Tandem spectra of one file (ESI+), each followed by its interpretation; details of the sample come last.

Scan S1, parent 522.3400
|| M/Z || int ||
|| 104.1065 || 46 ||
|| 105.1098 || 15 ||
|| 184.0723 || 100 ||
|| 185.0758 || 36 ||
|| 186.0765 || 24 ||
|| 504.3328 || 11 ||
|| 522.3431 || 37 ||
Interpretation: Tentative composition C26H51NO7P+. What was isolated is the M+2 isotope of that ion. Confidence 0.59. RT 13.5 min.

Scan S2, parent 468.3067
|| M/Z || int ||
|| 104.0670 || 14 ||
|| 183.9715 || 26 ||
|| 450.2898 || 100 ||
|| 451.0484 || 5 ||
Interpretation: Composition C22H47NO7P+; not identified further. This scan alone may not settle the call. RT 11.3 min.

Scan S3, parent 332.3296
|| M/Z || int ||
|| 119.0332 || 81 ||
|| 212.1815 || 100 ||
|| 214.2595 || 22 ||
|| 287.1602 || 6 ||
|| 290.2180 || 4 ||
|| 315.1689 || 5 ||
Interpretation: Tentative composition C23H42N+. Much of the strong signal is not assigned to this ion. RT 14.7 min.

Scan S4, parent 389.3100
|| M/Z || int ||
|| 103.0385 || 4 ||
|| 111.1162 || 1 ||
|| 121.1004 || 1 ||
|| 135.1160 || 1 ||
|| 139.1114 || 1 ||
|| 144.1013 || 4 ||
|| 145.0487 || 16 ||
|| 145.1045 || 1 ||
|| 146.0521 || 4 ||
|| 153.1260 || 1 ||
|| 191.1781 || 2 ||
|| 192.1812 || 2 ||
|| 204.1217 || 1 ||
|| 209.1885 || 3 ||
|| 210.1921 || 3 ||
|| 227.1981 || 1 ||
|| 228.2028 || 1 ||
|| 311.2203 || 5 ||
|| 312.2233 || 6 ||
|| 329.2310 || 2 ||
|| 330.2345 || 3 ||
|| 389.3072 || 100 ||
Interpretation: Small ions: 144.1013 C7H14NO2+, 139.1114 C9H15O+, 103.0385 C4H7O3+. RT 7.9 min.

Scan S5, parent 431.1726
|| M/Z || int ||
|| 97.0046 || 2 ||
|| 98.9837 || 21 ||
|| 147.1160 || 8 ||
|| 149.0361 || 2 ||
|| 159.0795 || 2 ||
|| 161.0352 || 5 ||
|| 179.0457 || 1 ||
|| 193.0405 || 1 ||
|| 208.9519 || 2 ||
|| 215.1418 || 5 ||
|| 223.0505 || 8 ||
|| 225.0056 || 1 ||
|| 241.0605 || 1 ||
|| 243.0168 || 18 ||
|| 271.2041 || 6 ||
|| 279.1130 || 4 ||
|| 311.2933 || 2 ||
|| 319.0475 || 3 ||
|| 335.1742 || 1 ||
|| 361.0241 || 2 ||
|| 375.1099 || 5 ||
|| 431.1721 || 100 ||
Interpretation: Losses from the precursor: C4H8 to 375.1099. Small ions: 147.1160 C11H15+. Formula candidates: C20H33O6P2+ 0.15. RT 13.2 min.

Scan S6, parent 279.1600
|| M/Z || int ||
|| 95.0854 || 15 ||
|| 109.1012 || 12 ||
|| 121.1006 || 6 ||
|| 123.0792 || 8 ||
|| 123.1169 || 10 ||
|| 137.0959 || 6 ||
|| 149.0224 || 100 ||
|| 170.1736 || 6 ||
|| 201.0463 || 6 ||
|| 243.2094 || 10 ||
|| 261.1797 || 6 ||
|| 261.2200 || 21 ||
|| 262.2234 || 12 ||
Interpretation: Small ions: 137.0959 C9H13O+, 123.1169 C9H15+, 121.1006 C9H13+, 109.1012 C8H13+, 95.0854 C7H11+. Formula candidates: C13H27O4S+ 0.38. RT 15.3 min.

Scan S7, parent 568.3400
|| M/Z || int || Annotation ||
|| 104.1065 || 46 || C5H14NO+ ||
|| 146.9811 || 10 ||  ||
|| 184.0722 || 100 || C5H15NO4P+ ||
|| 363.2878 || 4 || C23H39O3+ ||
|| 481.2224 || 7 ||  ||
|| 509.2603 || 13 ||  ||
|| 550.3251 || 11 || C30H49NO6P+ (H2O lost) ||
|| 568.3353 || 25 || C30H51NO7P+ (precursor) ||
Interpretation: Likely the lipid LPC 22:6 (C30H50NO7P, [M+H]+). Confidence 0.81. RT 14.3 min.

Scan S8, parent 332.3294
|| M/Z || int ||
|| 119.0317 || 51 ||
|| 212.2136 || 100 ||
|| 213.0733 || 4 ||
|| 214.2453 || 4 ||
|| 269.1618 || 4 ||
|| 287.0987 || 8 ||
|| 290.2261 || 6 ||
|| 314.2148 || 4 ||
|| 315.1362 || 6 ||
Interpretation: Composition C23H42N+; not identified further. This scan alone may not settle the call. Much of the strong signal is not assigned to this ion. RT 13.6 min.

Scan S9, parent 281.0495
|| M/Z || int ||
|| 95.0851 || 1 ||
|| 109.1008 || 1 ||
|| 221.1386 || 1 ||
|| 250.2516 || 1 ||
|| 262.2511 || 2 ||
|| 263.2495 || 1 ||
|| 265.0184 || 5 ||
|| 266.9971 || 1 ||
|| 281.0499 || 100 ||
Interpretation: No annotation. RT 13.7 min.

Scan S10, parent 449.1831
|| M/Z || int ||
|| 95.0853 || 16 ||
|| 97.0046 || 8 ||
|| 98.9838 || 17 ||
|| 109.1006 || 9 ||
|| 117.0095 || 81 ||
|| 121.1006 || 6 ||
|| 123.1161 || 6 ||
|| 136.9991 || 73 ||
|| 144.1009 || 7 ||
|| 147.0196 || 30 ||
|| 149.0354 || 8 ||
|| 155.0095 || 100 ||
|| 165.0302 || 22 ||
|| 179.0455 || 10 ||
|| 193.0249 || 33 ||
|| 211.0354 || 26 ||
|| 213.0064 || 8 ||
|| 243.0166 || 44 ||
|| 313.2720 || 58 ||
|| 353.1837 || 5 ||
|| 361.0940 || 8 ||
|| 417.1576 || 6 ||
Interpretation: Formula candidates: C20H35O7P2+ 0.56. The first would be C20H34O7P2 as [M+H]+. Under C20H35O7P2+: peaks explained: 417.1576 C19H31O6P2+, 361.0940 C15H23O6P2+, 243.0166 C6H13O6P2+, 213.0064 C5H11O5P2+, 179.0455 C6H12O4P+, 165.0302 C5H10O4P+, 149.0354 C5H10O3P+, 147.0196 C5H8O3P+, 136.9991 C3H6O4P+, 123.1161 C9H15+, 121.1006 C9H13+, 109.1006 C8H13+, 98.9838 H4O4P+, 97.0046 CH6O3P+, 95.0853 C7H11+. RT 13.2 min.

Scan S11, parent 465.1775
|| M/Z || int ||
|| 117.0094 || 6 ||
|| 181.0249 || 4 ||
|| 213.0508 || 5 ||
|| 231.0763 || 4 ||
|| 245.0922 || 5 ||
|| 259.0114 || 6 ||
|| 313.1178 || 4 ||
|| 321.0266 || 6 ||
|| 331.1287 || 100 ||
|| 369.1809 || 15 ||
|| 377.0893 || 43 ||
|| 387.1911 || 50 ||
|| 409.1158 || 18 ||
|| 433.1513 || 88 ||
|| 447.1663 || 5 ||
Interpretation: Losses from the precursor: CH4O to 433.1513, C4H8 to 409.1158. RT 7.1 min.

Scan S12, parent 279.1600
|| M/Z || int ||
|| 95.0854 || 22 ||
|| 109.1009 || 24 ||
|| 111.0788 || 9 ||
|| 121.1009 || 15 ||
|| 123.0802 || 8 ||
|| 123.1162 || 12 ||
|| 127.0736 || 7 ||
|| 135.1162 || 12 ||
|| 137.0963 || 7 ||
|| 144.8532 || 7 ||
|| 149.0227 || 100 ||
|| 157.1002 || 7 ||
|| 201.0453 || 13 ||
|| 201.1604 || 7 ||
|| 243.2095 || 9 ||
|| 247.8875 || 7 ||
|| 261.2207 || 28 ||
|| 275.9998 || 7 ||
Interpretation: Small ions: 157.1002 C12H13+, 137.0963 C9H13O+, 135.1162 C10H15+, 123.1162 C9H15+, 123.0802 C8H11O+, 121.1009 C9H13+, 109.1009 C8H13+, 95.0854 C7H11+. Formula candidates: C13H27O4S+ 0.41. RT 14.3 min.

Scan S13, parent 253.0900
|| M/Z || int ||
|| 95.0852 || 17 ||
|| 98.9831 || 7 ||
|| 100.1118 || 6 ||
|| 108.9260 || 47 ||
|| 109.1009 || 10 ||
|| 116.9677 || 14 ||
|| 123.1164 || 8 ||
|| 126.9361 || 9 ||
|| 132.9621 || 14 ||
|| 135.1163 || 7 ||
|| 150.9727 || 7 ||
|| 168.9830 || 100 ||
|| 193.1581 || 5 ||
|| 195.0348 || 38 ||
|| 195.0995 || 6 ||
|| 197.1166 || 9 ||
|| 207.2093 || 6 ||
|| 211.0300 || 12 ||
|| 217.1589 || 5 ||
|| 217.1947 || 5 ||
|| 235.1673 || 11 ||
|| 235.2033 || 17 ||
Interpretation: Small ions: 135.1163 C10H15+, 123.1164 C9H15+, 109.1009 C8H13+, 95.0852 C7H11+. RT 14.5 min.

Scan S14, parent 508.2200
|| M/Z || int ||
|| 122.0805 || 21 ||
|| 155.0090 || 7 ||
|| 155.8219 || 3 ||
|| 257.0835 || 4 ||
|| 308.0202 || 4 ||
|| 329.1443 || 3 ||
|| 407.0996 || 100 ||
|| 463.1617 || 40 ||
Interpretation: Losses from the precursor: C2H7N to 463.1617. Small ions: 122.0805 C4H12NO3+. Formula candidates: C22H40NO8P2+ 0.12. RT 7.7 min.

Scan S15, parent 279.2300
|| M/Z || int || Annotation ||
|| 93.0697 || 13 || C7H9+ (C11H22O2 lost) ||
|| 95.0852 || 100 || C7H11+ (C11H20O2 lost) ||
|| 107.0850 || 14 || C8H11+ (C10H20O2 lost) ||
|| 109.1008 || 57 || C8H13+ (C10H18O2 lost) ||
|| 121.1006 || 19 || C9H13+ (C9H18O2 lost) ||
|| 123.1162 || 43 || C9H15+ (C9H16O2 lost) ||
|| 133.1003 || 9 || C10H13+ (C8H18O2 lost) ||
|| 135.1161 || 20 || C10H15+ (C8H16O2 lost) ||
|| 137.0958 || 11 || C9H13O+ (C9H18O lost) ||
|| 137.1319 || 28 || C10H17+ (C8H14O2 lost) ||
|| 147.1159 || 14 || C11H15+ (C7H16O2 lost) ||
|| 149.0225 || 57 ||  ||
|| 149.1320 || 17 || C11H17+ (C7H14O2 lost) ||
|| 151.1475 || 14 || C11H19+ (C7H12O2 lost) ||
|| 159.1163 || 13 ||  ||
|| 163.1469 || 12 || C12H19+ (C6H12O2 lost) ||
|| 173.1318 || 21 ||  ||
|| 177.1266 || 10 || C12H17O+ (C6H14O lost) ||
|| 201.0453 || 15 ||  ||
|| 209.1518 || 11 || C13H21O2+ (C5H10 lost) ||
|| 261.2202 || 18 || C18H29O+ (H2O lost) ||
|| 279.2297 || 92 || C18H31O2+ (precursor) ||
Interpretation: Likely the lipid FA 18:3 (C18H30O2, [M+H]+). Confidence 0.79. RT 9.4 min.

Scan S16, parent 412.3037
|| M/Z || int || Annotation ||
|| 93.0695 || 5 || C7H9+ ||
|| 95.0851 || 11 || C7H11+ ||
|| 97.1009 || 2 || C7H13+ ||
|| 103.0385 || 3 || C4H7O3+ ||
|| 107.0851 || 5 || C8H11+ ||
|| 109.1007 || 11 || C8H13+ ||
|| 121.1006 || 13 || C9H13+ ||
|| 123.1162 || 5 || C9H15+ ||
|| 131.0845 || 1 || C10H11+ ||
|| 135.1162 || 10 || C10H15+ ||
|| 144.1011 || 14 || C7H14NO2+ ||
|| 145.0486 || 20 || C6H9O4+ ||
|| 149.1317 || 4 || C11H17+ ||
|| 157.0486 || 2 || C7H9O4+ ||
|| 159.1162 || 1 || C12H15+ ||
|| 189.1624 || 2 || C14H21+ ||
|| 191.1782 || 15 || C14H23+ ||
|| 204.1217 || 2 || C9H18NO4+ ||
|| 209.1885 || 3 || C14H25O+ ||
|| 215.1777 || 3 || C16H23+ (C7H19NO5 lost) ||
|| 233.1888 || 3 || C16H25O+ (C7H17NO4 lost) ||
|| 412.3033 || 100 || C23H42NO5+ (precursor) ||
Interpretation: Tentative composition C23H42NO5+. Confidence 0.55. RT 7.4 min.

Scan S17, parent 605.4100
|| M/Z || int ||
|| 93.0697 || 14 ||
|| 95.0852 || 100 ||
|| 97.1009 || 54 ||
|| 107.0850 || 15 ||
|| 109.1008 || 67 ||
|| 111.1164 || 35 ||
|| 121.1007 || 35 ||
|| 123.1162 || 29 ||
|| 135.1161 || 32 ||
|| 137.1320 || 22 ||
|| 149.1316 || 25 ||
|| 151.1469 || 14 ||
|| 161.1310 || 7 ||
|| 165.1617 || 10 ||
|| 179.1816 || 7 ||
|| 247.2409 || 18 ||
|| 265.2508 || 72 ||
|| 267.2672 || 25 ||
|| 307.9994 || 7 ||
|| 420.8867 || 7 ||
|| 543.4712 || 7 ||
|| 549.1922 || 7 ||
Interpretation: Small ions: 161.1310 C12H17+, 151.1469 C11H19+, 149.1316 C11H17+, 137.1320 C10H17+, 135.1161 C10H15+, 123.1162 C9H15+, 121.1007 C9H13+, 111.1164 C8H15+, 109.1008 C8H13+, 107.0850 C8H11+, 97.1009 C7H13+, 95.0852 C7H11+, 93.0697 C7H9+. RT 8.6 min.

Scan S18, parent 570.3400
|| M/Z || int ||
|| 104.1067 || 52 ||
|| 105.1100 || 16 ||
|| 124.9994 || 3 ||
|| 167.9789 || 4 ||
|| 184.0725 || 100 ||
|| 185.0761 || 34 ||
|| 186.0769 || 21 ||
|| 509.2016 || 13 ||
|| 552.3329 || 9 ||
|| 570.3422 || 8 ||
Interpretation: Tentative composition C30H51NO7P+. What was isolated is the M+2 isotope of that ion. Confidence 0.57. RT 12.8 min.

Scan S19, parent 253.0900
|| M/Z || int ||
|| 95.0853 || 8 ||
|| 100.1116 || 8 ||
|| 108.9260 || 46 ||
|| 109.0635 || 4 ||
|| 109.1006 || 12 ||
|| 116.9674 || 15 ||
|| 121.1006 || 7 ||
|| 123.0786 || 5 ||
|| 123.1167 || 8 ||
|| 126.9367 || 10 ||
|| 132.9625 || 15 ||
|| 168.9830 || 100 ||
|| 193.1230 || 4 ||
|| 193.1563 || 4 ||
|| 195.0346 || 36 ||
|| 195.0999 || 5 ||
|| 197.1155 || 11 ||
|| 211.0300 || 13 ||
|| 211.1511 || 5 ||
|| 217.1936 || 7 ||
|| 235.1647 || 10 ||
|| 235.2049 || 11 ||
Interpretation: Small ions: 123.1167 C9H15+, 121.1006 C9H13+, 109.1006 C8H13+, 95.0853 C7H11+. RT 15.6 min.

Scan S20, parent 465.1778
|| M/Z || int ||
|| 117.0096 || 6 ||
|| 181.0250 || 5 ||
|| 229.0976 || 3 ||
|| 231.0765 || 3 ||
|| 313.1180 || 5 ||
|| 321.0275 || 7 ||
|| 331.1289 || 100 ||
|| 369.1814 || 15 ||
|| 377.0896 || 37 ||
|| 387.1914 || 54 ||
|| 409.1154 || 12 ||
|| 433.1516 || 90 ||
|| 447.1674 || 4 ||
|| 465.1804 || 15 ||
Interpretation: Losses from the precursor: CH4O to 433.1516, C4H8 to 409.1154. Formula candidates: C20H35O8P2+ 0.53. The first would be C20H34O8P2 as [M+H]+. Under C20H35O8P2+: assigned ions: 433.1516 C19H31O7P2+, 409.1154 C16H27O8P2+, 377.0896 C15H23O7P2+, 369.1814 C19H30O5P+, 321.0275 C11H15O7P2+, 313.1180 C15H22O5P+, 181.0250 C5H10O5P+. RT 8.1 min.

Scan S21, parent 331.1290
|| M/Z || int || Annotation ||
|| 98.9838 || 5 || H4O4P+ ||
|| 101.0593 || 7 || C5H9O2+ ||
|| 175.0146 || 100 || C6H8O4P+ (C9H16O2 lost) ||
|| 227.0455 || 8 || C10H12O4P+ (C5H12O2 lost) ||
|| 231.0768 || 16 || C10H16O4P+ (C5H8O2 lost) ||
|| 275.0665 || 16 || C11H16O6P+ (C4H8 lost) ||
|| 331.1289 || 41 || C15H24O6P+ (precursor) ||
Interpretation: Tentative composition C15H24O6P+. Confidence 0.50. RT 7.6 min.
Structure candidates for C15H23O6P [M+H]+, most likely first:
CCCCOP(=O)(OCC1(CO)COC1)Oc1ccccc1 (in silico) 15%
other 85%

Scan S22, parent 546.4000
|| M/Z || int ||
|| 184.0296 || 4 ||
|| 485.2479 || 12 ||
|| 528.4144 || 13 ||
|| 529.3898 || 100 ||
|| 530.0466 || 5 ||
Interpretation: Composition C29H56NO8+; not identified further. This scan alone may not settle the call. Much of the strong signal is not assigned to this ion. RT 14.0 min.

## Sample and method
Organism: Mus musculus
Instrument: LTQ Orbitrap Velos
Run details: time: 4 days; material: lung; method: lipidomics LC-MS/MS positive mode, LTQ Orbitrap Velos
Project: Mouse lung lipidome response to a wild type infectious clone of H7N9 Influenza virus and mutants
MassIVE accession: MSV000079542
